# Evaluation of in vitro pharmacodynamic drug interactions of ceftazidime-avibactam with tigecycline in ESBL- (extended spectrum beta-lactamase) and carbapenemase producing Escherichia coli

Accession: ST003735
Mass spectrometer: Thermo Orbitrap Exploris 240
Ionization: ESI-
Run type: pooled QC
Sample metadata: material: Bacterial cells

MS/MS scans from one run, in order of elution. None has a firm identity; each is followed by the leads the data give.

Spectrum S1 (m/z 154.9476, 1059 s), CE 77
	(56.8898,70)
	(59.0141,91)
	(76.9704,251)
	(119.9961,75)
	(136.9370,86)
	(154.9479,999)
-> Best ion formula, uncertain: C2H3O4S2-. This scan alone may not settle the call. The spectrum may be mixed.
Assigned peaks: 154.9479 = C2H3O4S2- precursor; 136.9370 = C2HO3S2- loss of H2O; 76.9704 = CHO2S- loss of CH2O2S; 59.0141 = C2H3O2- loss of O2S2

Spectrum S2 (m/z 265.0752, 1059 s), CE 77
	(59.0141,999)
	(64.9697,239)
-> C10H17O6S-; most likely C10H18O6S as [M-H]-. No structure assigned. This scan alone may not settle the call.
Assigned peaks: 64.9697 = HO2S-; 59.0141 = C2H3O2-

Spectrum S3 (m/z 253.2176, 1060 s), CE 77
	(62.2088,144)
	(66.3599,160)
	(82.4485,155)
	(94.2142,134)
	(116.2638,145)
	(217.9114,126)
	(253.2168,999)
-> The ion is C16H29O2-. This scan alone may not settle the call.

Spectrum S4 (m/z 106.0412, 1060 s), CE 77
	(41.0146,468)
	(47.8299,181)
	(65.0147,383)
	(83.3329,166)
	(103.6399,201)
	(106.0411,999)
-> C5H4N3-; most likely C5H5N3 as [M-H]-. No structure assigned.
Candidates for C5H5N3 [M-H]-, with the chance of each: 5-ethynyl-1H-imidazol-2-amine, C#Cc1cnc(N)[nH]1 (0.10); CC(CC#N)=NC#N (in silico) (0.04); something else (0.86)
Assigned peaks: 106.0411 = C5H4N3- precursor; 65.0147 = C3HN2- loss of C2H3N

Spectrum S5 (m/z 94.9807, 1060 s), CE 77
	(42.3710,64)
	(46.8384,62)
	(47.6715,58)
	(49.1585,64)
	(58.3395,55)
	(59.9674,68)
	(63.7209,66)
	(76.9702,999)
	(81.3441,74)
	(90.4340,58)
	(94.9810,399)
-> The ion is CH3O3S-. This scan alone may not settle the call.
Candidates for CH4O3S [M-H]-, with the chance of each: Methanesulfonic acid, CS(=O)(=O)O (0.23); C=S(=O)(O)O (0.03); something else (0.74)
Assigned peaks: 94.9810 = CH3O3S- precursor; 76.9702 = CHO2S- loss of H2O

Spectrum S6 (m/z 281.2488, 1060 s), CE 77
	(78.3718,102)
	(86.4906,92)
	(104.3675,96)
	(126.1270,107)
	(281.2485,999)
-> The ion is C18H33O2-. This scan alone may not settle the call.

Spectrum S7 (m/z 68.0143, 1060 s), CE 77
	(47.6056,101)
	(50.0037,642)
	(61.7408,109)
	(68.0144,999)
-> C3H2NO-; most likely C3H3NO as [M-H]-. No structure assigned. This scan alone may not settle the call.
Assigned peaks: 68.0144 = C3H2NO- precursor; 50.0037 = C3N- loss of H2O

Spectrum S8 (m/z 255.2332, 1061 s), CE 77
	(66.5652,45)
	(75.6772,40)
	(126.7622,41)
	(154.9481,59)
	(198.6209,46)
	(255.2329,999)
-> The ion is C16H31O2-. This scan alone may not settle the call.

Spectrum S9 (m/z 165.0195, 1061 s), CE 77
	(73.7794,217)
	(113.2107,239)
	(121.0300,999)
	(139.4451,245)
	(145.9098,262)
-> C8H5O4-; most likely C8H6O4 as [M-H]-. No structure assigned. This scan alone may not settle the call.
Assigned peaks: 121.0300 = C7H5O2- loss of CO2

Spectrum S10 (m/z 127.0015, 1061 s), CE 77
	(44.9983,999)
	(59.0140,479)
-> Probably not a sample metabolite as such: salt cluster ion, C3H4O4Na-.

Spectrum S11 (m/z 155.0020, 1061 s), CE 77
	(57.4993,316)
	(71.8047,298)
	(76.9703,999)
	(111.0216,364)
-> The ion is C3H7O5S-. This scan alone may not settle the call.
Assigned peaks: 76.9703 = CHO2S- loss of C2H6O3

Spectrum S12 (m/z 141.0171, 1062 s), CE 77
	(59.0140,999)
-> Best ion formula, uncertain: C4H6NaO4-. This ion alone may not settle the call.
Assigned peaks: 59.0140 = C2H3O2- loss of C2H3NaO2

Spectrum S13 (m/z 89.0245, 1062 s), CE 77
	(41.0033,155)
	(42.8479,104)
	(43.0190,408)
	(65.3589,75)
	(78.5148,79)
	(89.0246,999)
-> The ion is C3H5O3-.
Assigned peaks: 89.0246 = C3H5O3- precursor; 43.0190 = C2H3O- loss of CH2O2; 41.0033 = C2HO- loss of CH4O2

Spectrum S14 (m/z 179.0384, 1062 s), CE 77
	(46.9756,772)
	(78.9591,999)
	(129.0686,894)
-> Best ion formula, uncertain: C6H11O4S-. This scan alone may not settle the call. Some main peaks are unassigned, so the spectrum may be mixed.

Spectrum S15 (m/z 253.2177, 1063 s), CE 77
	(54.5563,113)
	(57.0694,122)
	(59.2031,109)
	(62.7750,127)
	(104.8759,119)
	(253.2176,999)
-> The ion is C16H29O2-. This scan alone may not settle the call.

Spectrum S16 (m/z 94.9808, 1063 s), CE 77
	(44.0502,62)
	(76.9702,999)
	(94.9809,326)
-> CH3O3S-; most likely CH4O3S as [M-H]-. No structure assigned. This scan alone may not settle the call.
Candidates for CH4O3S [M-H]-, with the chance of each: Methanesulfonic acid, CS(=O)(=O)O (0.29); C=S(=O)(O)O (0.05); something else (0.66)
Assigned peaks: 94.9809 = CH3O3S- precursor; 76.9702 = CHO2S- loss of H2O

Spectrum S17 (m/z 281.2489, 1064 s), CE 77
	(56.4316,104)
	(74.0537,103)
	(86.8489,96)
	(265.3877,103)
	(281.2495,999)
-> The ion is C18H33O2-. This scan alone may not settle the call.

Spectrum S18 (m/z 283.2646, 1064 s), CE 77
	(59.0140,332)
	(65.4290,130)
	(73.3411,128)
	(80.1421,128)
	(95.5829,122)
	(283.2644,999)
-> The ion is C18H35O2-. This scan alone may not settle the call.

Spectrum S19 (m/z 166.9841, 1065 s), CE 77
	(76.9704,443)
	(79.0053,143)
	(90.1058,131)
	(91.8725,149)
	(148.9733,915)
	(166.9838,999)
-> Best ion formula, uncertain: C4H7O3S2-. This scan alone may not settle the call.
Assigned peaks: 166.9838 = C4H7O3S2- precursor; 148.9733 = C4H5O2S2- loss of H2O; 76.9704 = CHO2S- loss of C3H6OS

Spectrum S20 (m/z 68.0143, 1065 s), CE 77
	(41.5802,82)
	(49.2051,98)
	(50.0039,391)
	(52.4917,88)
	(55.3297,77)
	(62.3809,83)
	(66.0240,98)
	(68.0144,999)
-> C3H2NO-; most likely C3H3NO as [M-H]-. No structure assigned.

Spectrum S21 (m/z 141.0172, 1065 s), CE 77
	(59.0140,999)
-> Best ion formula, uncertain: C4H6NaO4-. This ion alone may not settle the call.
Assigned peaks: 59.0140 = C2H3O2- loss of C2H3NaO2

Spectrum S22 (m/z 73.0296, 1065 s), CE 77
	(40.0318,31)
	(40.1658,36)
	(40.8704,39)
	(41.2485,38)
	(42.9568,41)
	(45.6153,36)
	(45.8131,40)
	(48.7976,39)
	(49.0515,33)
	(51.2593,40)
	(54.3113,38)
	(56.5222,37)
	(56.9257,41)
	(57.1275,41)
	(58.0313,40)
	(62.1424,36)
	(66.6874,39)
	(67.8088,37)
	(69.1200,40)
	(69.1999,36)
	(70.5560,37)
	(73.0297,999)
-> Best ion formula, uncertain: C3H5O2-.
